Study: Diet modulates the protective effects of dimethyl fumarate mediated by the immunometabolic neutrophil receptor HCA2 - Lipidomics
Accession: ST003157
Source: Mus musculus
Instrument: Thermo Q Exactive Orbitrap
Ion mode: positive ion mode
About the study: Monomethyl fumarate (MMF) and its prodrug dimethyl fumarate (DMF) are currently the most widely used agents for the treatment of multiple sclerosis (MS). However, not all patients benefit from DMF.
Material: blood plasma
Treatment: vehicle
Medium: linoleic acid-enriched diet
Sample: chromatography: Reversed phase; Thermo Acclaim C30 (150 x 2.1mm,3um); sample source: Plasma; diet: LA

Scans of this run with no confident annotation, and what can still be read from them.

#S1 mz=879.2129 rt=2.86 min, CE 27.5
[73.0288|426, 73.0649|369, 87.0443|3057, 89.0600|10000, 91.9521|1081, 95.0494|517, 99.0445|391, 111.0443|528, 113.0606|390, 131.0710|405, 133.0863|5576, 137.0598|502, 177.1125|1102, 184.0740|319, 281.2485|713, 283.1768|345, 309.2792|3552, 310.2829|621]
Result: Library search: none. Formula: undetermined. Low-mass fragments fit 89.0600 C4H9O2+, 87.0443 C4H7O2+. Possible markers: 89.0600 (polyethylene glycol unit). The spectrum may be mixed.

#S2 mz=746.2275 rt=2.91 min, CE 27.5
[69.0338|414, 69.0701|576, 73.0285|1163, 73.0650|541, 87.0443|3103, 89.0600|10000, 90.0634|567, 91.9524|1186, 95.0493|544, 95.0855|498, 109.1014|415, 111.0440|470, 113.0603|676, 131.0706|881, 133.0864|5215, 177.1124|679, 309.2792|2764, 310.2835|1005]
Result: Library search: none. Formula candidates: C35H40NO17+, score 0.15. Low-mass fragments fit 89.0600 C4H9O2+, 87.0443 C4H7O2+, 73.0285 C3H5O2+, 69.0701 C5H9+. Possible markers: 89.0600 (polyethylene glycol unit). The spectrum may be mixed.

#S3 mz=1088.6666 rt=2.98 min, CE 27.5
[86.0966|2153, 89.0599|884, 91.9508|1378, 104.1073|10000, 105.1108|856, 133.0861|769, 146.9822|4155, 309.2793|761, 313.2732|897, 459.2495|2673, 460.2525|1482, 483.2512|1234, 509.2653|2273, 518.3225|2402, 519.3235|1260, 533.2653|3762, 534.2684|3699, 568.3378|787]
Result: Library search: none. Formula: undetermined. Low-mass fragments fit 104.1073 C5H14NO+, 89.0599 C4H9O2+, 86.0966 C5H12N+. Possible markers: 104.1073 (choline), 86.0966 (leucine or isoleucine immonium).

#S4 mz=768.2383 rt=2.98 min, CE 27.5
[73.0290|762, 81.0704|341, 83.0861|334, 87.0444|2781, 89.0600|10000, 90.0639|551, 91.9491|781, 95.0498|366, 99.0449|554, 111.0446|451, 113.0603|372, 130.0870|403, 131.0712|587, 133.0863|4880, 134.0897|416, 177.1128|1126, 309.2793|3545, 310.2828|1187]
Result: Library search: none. Formula: undetermined. Low-mass fragments fit 89.0600 C4H9O2+, 87.0444 C4H7O2+, 73.0290 C3H5O2+. Possible markers: 89.0600 (polyethylene glycol unit). The spectrum may be mixed.

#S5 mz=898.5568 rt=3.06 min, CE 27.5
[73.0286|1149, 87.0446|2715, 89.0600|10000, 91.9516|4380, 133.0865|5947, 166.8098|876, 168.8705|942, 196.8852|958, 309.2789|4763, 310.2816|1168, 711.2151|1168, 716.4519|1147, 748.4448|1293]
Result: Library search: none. Formula: undetermined. Low-mass fragments fit 89.0600 C4H9O2+, 87.0446 C4H7O2+, 73.0286 C3H5O2+. Possible markers: 89.0600 (polyethylene glycol unit).

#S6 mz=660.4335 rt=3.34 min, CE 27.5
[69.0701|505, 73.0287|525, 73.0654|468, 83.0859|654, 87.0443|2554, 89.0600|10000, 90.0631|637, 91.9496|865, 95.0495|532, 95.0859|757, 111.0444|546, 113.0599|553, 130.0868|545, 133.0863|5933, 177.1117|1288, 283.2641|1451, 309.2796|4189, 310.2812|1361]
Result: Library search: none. Formula candidates: C34H62NO11+, score 0.10. Low-mass fragments fit 95.0859 C7H11+, 89.0600 C4H9O2+, 87.0443 C4H7O2+, 83.0859 C6H11+, 73.0287 C3H5O2+, 69.0701 C5H9+. Possible markers: 89.0600 (polyethylene glycol unit).

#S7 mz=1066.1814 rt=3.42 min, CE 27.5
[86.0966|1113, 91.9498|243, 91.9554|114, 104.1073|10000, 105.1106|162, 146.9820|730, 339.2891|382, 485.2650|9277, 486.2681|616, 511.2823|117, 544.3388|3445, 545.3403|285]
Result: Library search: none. Formula: undetermined. Low-mass fragments fit 104.1073 C5H14NO+, 86.0966 C5H12N+. Possible markers: 104.1073 (choline). The spectrum may be mixed.

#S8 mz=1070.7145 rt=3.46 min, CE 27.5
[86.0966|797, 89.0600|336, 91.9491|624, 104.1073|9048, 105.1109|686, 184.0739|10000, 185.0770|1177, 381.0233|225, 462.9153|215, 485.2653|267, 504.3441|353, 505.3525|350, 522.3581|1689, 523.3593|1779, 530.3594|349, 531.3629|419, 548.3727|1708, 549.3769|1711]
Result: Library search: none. Formula: undetermined. Low-mass fragments fit 104.1073 C5H14NO+, 86.0966 C5H12N+. Possible markers: 104.1073 (choline).
